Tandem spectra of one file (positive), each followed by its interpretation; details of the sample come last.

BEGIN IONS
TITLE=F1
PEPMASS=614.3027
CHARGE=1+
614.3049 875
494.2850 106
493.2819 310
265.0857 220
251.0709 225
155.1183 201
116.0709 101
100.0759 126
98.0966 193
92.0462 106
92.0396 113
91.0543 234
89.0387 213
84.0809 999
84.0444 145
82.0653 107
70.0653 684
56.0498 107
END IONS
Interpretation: Fragments with one fitting formula: 155.1183 C8H15N2O+, 116.0709 C5H10NO2+, 100.0759 C5H10NO+, 98.0966 C6H12N+, 91.0543 C7H7+, 89.0387 C7H5+, 84.0809 C5H10N+, 84.0444 C4H6NO+, 82.0653 C5H8N+, 70.0653 C4H8N+, 56.0498 C3H6N+. RT = 951 s Energy setting: 53.

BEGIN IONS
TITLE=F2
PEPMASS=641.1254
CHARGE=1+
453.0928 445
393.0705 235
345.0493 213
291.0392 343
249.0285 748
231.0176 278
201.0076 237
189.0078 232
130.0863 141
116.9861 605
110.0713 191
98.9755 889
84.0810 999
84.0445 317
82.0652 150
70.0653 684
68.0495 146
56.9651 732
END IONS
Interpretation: Fragments with one fitting formula: 130.0863 C6H12NO2+, 110.0713 C5H8N3+, 84.0810 C5H10N+, 84.0445 C4H6NO+, 82.0652 C5H8N+, 70.0653 C4H8N+, 68.0495 C4H6N+. RT = 951 s Energy setting: 53.

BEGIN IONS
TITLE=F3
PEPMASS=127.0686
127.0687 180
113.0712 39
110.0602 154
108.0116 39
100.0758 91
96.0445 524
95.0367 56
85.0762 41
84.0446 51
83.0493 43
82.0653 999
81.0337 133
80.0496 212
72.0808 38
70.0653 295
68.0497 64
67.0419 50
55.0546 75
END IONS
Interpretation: Unknown. RT = 952 s Energy setting: 53.

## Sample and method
Species named by the depositors: Mus musculus
MS platform: Thermo Q Exactive Orbitrap
Sample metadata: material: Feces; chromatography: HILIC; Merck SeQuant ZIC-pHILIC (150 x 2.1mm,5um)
Study: Human to mouse microbiota transfer model demonstrates disease-modifying effects of the short-chain fatty acid biotherapy modified microbiota
